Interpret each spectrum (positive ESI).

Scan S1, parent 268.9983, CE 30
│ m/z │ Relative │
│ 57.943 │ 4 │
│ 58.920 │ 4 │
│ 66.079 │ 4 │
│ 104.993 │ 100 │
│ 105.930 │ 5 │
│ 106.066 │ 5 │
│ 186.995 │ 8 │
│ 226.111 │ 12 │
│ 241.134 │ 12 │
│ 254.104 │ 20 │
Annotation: Likely salt cluster ion: C6H9O6Na4+. A better scan would help confirm this. Confidence 0.95. The spectrum may be mixed. Eluted at 28 s.

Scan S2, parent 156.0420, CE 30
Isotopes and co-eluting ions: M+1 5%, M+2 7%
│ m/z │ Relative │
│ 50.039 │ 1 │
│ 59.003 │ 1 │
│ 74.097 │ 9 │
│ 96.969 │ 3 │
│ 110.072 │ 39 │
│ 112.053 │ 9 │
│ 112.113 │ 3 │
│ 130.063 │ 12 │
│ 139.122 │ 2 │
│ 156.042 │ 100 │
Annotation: Losses from the precursor: CO2 to 112.053. Formula: undetermined. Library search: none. Eluted at 34 s.

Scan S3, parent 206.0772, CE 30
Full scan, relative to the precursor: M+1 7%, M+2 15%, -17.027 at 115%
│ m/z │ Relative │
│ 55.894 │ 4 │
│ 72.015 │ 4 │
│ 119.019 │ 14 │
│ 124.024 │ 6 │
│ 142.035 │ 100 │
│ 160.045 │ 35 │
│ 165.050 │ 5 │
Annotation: Likely magnesium adduct ion: MgC8H12N3O2+. Confidence 0.76. Eluted at 33 s.

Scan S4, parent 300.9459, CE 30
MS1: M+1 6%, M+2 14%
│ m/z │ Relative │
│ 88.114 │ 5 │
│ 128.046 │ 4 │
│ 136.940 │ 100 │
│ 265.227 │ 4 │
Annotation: Reads as inorganic or metal-containing ion. Confidence 0.65. Eluted at 34 s.

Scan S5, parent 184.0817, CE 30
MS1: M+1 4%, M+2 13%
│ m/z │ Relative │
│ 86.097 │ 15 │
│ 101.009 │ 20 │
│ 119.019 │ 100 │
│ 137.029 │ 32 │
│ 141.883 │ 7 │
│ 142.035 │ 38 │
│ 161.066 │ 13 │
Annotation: Likely magnesium adduct ion: MgC7H14NO3+. Confidence 0.67. Eluted at 31 s.

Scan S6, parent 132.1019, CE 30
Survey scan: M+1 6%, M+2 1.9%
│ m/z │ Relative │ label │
│ 69.071 │ 4 │  │
│ 72.082 │ 3 │  │
│ 86.097 │ 100 │ C5H12N+ │
│ 90.056 │ 4 │ C3H8NO2+ │
│ 90.092 │ 4 │  │
│ 132.102 │ 2 │ C6H14NO2+ precursor │
Annotation: [M+H]+ of C6H13NO2; a weak lead is Leucine, CC(C)CC(N)C(=O)O or something close to it. Confidence 0.55. Eluted at 38 s.
Possible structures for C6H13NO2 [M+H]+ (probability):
- Leucine, CC(C)CC(N)C(=O)O (0.55)
- Isoleucine, CCC(C)C(N)C(=O)O (0.10)
- none of these (0.35)

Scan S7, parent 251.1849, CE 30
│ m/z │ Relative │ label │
│ 59.050 │ 100 │ C3H7O+ │
│ 59.053 │ 21 │  │
│ 61.925 │ 19 │  │
│ 63.891 │ 18 │  │
│ 144.821 │ 19 │  │
│ 223.033 │ 21 │  │
Annotation: [M+H]+ of C12H26O5; best candidate, uncertain: Tetrapropylene glycol, CC(O)COC(C)COC(C)COC(C)CO. Likely class: Organooxygen compounds. A better scan would help confirm this. Confidence 0.63. The spectrum may be mixed. Eluted at 37 s.
Possible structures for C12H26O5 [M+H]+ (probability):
- Tetrapropylene glycol, CC(O)COC(C)COC(C)COC(C)CO (0.63)
- CC(O)COC(C)COCC(C)OCC(C)O (0.03)
- none of these (0.34)

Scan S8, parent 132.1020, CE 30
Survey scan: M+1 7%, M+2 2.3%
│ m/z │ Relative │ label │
│ 69.071 │ 4 │ C5H9+ │
│ 72.082 │ 2 │  │
│ 86.097 │ 100 │ C5H12N+ │
│ 90.056 │ 9 │ C3H8NO2+ │
│ 132.102 │ 4 │ C6H14NO2+ precursor │
Annotation: [M+H]+ of C6H13NO2; a weak lead is Leucine, CC(C)CC(N)C(=O)O or something close to it. Likely class: Carboxylic acids and derivatives. Confidence 0.55. Eluted at 29 s.
Possible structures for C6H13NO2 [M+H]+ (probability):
- Leucine, CC(C)CC(N)C(=O)O (0.55)
- Isoleucine, CCC(C)C(N)C(=O)O (0.10)
- none of these (0.35)

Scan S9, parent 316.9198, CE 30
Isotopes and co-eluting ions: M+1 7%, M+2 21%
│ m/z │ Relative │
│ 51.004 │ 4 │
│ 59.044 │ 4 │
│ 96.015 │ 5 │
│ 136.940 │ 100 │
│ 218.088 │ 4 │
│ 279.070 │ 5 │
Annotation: Likely salt cluster ion: C4H9O8PNaK2+. A better scan would help confirm this. Confidence 0.93. Eluted at 35 s.

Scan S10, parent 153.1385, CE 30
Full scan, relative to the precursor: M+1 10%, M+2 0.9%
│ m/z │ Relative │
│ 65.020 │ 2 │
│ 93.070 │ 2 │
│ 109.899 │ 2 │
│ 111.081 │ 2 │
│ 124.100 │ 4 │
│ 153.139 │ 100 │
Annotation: Ion formula C9H17N2+; adduct and structure open. Eluted at 32 s.

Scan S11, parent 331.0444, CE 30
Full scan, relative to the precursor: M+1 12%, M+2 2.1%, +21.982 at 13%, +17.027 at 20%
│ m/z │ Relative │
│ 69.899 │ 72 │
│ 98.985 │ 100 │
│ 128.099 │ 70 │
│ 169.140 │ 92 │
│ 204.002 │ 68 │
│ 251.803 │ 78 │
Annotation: Tentative composition C10H12N4O7P+. This ion alone may not settle the call. Much of the strong signal is not assigned to this ion. Eluted at 34 s.

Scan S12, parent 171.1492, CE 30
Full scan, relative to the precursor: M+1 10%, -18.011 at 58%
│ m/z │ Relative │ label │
│ 72.045 │ 39 │ C3H6NO+ │
│ 83.086 │ 12 │ C6H11+ │
│ 84.045 │ 5 │ C4H6NO+ │
│ 89.072 │ 61 │ C3H9N2O+ │
│ 93.993 │ 3 │  │
│ 111.081 │ 4 │ C7H11O+ │
│ 130.050 │ 7 │  │
│ 130.086 │ 4 │  │
│ 171.149 │ 100 │ C9H19N2O+ precursor │
Annotation: [M+H]+ of C9H18N2O; a weak lead is 3-Cyclohexyl-1,1-dimethylurea, CN(C)C(=O)NC1CCCCC1 or something close to it. Confidence 0.57. Eluted at 30 s.
Possible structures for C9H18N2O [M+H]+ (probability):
- 3-Cyclohexyl-1,1-dimethylurea, CN(C)C(=O)NC1CCCCC1 (0.44)
- none of these (0.56)

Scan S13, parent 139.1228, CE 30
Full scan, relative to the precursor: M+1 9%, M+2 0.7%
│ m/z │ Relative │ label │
│ 71.033 │ 1 │  │
│ 83.061 │ 2 │ C4H7N2+ │
│ 109.077 │ 2 │ C6H9N2+ │
│ 110.084 │ 5 │  │
│ 139.123 │ 100 │ C8H15N2+ precursor │
Annotation: C8H15N2+; most likely C8H14N2 as [M+H]+. No structure assigned. Confidence 0.81. Eluted at 38 s.

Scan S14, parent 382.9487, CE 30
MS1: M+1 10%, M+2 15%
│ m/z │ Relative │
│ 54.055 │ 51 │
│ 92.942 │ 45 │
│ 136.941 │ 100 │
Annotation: Reads as inorganic or metal-containing ion. A better scan would help confirm this. Confidence 0.78. Eluted at 37 s.

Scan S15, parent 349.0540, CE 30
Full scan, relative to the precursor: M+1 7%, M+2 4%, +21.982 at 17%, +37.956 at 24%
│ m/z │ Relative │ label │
│ 97.029 │ 9 │ C5H5O2+ │
│ 118.884 │ 4 │  │
│ 137.046 │ 100 │  │
│ 256.231 │ 5 │  │
│ 305.021 │ 5 │  │
Annotation: [M+H]+ of C10H13N4O8P, probably Inosine-5'-monophosphate, O=c1nc[nH]c2c1ncn2C1OC(COP(=O)(O)O)C(O)C1O. Likely class: Purine nucleotides. Confidence 0.88. Eluted at 34 s.
Possible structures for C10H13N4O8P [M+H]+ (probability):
- Inosine-5'-monophosphate, O=c1nc[nH]c2c1ncn2C1OC(COP(=O)(O)O)C(O)C1O (0.88)
- none of these (0.12)

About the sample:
Sample origin: Homo sapiens
Mass spectrometer: Thermo Q Exactive Orbitrap
Study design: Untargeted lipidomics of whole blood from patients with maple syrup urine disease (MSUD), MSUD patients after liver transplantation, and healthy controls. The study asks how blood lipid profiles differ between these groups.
Extract: methanol
Method: reversed-phase C18, positive mode
Material: whole blood
Clinical group: healthy control
Sample: disease state: Healthy control
Title: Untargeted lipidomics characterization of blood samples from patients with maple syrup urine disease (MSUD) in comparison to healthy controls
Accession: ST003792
